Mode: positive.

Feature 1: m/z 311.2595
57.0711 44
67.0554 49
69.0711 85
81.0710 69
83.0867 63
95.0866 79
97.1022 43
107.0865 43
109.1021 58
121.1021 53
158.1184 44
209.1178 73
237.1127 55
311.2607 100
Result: Tentatively the lipid MG 16:1 (C19H36O4, [M+H-H2O]+). Confidence 0.50. Elutes at 9.4 min.
Peak assignments: 57.0711: C4H9+ | 67.0554: C5H7+ | 69.0711: C5H9+ | 81.0710: C6H9+ | 83.0867: C6H11+ | 95.0866: C7H11+ | 97.1022: C7H13+ | 107.0865: C8H11+ | 109.1021: C8H13+ | 311.2607: C19H35O3+ precursor

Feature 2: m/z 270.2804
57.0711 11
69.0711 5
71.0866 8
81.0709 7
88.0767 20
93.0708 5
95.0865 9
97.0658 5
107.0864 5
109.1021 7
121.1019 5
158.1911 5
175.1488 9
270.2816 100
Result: C17H36NO+; most likely C17H35NO as [M+H]+. No structure assigned. This scan alone may not settle the call. Confidence 0.78. Elutes at 9.9 min.
Peak assignments: 57.0711: C4H9+ | 69.0711: C5H9+ | 71.0866: C5H11+ | 81.0709: C6H9+ | 88.0767: C4H10NO+ | 93.0708: C7H9+ | 95.0865: C7H11+ | 97.0658: C6H9O+ | 107.0864: C8H11+ | 109.1021: C8H13+ | 158.1911: C10H24N+ | 270.2816: C17H36NO+ precursor

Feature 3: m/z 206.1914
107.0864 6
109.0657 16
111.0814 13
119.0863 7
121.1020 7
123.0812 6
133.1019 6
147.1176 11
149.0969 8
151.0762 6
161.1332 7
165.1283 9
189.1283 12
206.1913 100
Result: Best ion formula, uncertain: C14H24N+. Elutes at 9.5 min.

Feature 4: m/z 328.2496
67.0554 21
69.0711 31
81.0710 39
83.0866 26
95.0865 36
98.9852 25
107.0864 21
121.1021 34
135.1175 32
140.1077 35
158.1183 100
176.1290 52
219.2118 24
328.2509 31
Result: Tentatively CC(C)CC1NC(=O)CCCCCCCC(C)OC(=O)CC1O or a related isomer (C18H33NO4, [M+H]+). Confidence 0.59. Elutes at 9.8 min.
Peak assignments: 67.0554: C5H7+ | 69.0711: C5H9+ | 81.0710: C6H9+ | 83.0866: C6H11+ | 95.0865: C7H11+ | 107.0864: C8H11+ | 135.1175: C10H15+ | 140.1077: C8H14NO+ | 158.1183: C8H16NO2+ | 176.1290: C8H18NO3+ | 219.2118: C16H27+ | 328.2509: C18H34NO4+ precursor

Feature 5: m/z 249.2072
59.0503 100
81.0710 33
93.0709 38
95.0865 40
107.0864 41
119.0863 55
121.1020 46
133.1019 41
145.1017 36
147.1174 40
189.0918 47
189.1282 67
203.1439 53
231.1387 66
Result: C13H29O4+; most likely C13H28O4 as [M+H]+. No structure assigned. Likely class: Organooxygen compounds. This scan alone may not settle the call. Confidence 0.90. Elutes at 9.2 min.
Peak assignments: 59.0503: C3H7O+ | 81.0710: C6H9+ | 93.0709: C7H9+ | 95.0865: C7H11+ | 107.0864: C8H11+ | 119.0863: C9H11+ | 147.1174: C11H15+

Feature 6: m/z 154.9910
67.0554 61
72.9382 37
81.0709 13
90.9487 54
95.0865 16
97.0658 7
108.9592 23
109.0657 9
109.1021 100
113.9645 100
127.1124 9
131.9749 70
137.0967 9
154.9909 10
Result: Probably not a sample metabolite as such: iron adduct ion, FeC4H7N2O+. Confidence 0.95. Elutes at 9.8 min.

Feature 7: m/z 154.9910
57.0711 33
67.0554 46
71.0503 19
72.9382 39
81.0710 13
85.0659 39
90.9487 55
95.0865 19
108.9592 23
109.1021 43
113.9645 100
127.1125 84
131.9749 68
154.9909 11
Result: Probably not a sample metabolite as such: iron adduct ion, FeC4H7N2O+. This scan alone may not settle the call. Confidence 0.94. Elutes at 9.9 min.

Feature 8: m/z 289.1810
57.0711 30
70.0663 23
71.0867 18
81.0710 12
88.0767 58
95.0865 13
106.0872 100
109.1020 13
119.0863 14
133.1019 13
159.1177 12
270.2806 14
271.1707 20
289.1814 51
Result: Precursor loses H2O to 271.1707. Low-mass fragments fit 159.1177 C12H15+, 119.0863 C9H11+, 109.1020 C8H13+, 95.0865 C7H11+, 88.0767 C4H10NO+, 81.0710 C6H9+, 71.0867 C5H11+, 70.0663 C4H8N+. Possible markers: 70.0663 (proline immonium). Elutes at 9.6 min.

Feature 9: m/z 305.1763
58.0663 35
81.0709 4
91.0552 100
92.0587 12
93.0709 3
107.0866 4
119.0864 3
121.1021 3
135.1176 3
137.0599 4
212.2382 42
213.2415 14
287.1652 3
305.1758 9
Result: Best ion formula, uncertain: C18H25O4+. Elutes at 9.7 min.

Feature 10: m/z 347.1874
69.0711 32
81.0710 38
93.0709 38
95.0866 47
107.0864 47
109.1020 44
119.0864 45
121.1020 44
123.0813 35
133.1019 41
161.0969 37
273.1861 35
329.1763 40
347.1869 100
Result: Ion formula C20H27O5+; adduct and structure open. This scan alone may not settle the call. Confidence 0.97. Elutes at 9.4 min.
Peak assignments: 69.0711: C5H9+ | 81.0710: C6H9+ | 93.0709: C7H9+ | 95.0866: C7H11+ | 107.0864: C8H11+ | 109.1020: C8H13+ | 119.0864: C9H11+ | 161.0969: C11H13O+ | 273.1861: C18H25O2+ | 329.1763: C20H25O4+ | 347.1869: C20H27O5+ precursor

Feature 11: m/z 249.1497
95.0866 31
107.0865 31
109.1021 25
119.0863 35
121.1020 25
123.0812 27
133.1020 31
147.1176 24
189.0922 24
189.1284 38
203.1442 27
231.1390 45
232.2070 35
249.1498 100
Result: C15H21O3+; most likely C15H20O3 as [M+H]+. No structure assigned. Confidence 0.85. Elutes at 9.6 min.
Peak assignments: 95.0866: C7H11+ | 107.0865: C8H11+ | 109.1021: C8H13+ | 119.0863: C9H11+ | 147.1176: C11H15+ | 189.0922: C12H13O2+ | 189.1284: C13H17O+ | 203.1442: C14H19O+ | 231.1390: C15H19O2+ | 249.1498: C15H21O3+ precursor
Possible structures for C15H20O3 [M+H]+ (probability): Atractylenolide III, C=C1CCCC2(C)CC3(O)OC(=O)C(C)=C3CC12: 0.16 | CC1=CC2C3=C(C)C(=O)OC3(O)CC(C)C2CC1: 0.04 | not listed: 0.80

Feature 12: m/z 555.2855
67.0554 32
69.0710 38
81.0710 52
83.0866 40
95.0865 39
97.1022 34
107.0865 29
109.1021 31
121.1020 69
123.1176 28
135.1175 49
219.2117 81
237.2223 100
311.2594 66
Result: C25H47O11S+; most likely C25H46O11S as [M+H]+. No structure assigned. Likely class: Glycerolipids. Confidence 0.86. Elutes at 9.6 min.
Peak assignments: 67.0554: C5H7+ | 69.0710: C5H9+ | 81.0710: C6H9+ | 83.0866: C6H11+ | 95.0865: C7H11+ | 97.1022: C7H13+ | 107.0865: C8H11+ | 109.1021: C8H13+ | 123.1176: C9H15+ | 135.1175: C10H15+ | 219.2117: C16H27+ | 237.2223: C16H29O+ | 311.2594: C19H35O3+

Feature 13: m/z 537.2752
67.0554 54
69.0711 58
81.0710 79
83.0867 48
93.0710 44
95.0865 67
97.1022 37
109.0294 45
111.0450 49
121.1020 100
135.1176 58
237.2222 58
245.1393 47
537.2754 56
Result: Best ion formula, uncertain: C25H45O10S+. This ion alone may not settle the call. Confidence 0.89. Elutes at 9.6 min.
Peak assignments: 67.0554: C5H7+ | 69.0711: C5H9+ | 81.0710: C6H9+ | 83.0867: C6H11+ | 93.0710: C7H9+ | 95.0865: C7H11+ | 97.1022: C7H13+ | 109.0294: C6H5O2+ | 111.0450: C6H7O2+ | 135.1176: C10H15+ | 237.2222: C16H29O+ | 245.1393: C12H21O5+ | 537.2754: C25H45O10S+ precursor

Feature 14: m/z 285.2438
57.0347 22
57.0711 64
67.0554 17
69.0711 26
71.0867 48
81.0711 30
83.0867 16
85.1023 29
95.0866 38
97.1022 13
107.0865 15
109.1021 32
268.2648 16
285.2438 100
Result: Tentatively the lipid MG 14:0 (C17H34O4, [M+H-H2O]+). Confidence 0.61. Elutes at 9.5 min.
Peak assignments: 57.0347: C3H5O+ | 57.0711: C4H9+ | 67.0554: C5H7+ | 69.0711: C5H9+ | 71.0867: C5H11+ | 81.0711: C6H9+ | 83.0867: C6H11+ | 85.1023: C6H13+ | 95.0866: C7H11+ | 97.1022: C7H13+ | 107.0865: C8H11+ | 109.1021: C8H13+ | 285.2438: C17H33O3+ precursor

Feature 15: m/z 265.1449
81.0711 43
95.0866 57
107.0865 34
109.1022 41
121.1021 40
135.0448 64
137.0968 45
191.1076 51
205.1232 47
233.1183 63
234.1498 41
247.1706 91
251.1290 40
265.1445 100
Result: Ion formula C15H21O4+; adduct and structure open. Confidence 1.00. Elutes at 9.6 min.
Peak assignments: 81.0711: C6H9+ | 95.0866: C7H11+ | 107.0865: C8H11+ | 109.1022: C8H13+ | 135.0448: C8H7O2+ | 137.0968: C9H13O+ | 191.1076: C12H15O2+ | 205.1232: C13H17O2+ | 233.1183: C14H17O3+ | 251.1290: C14H19O4+ | 265.1445: C15H21O4+ precursor

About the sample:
Listed for the study as a whole: Synechococcus, environmental samples
Acquired on: Q Exactive
This injection: method: Pos mode, MS2
Project: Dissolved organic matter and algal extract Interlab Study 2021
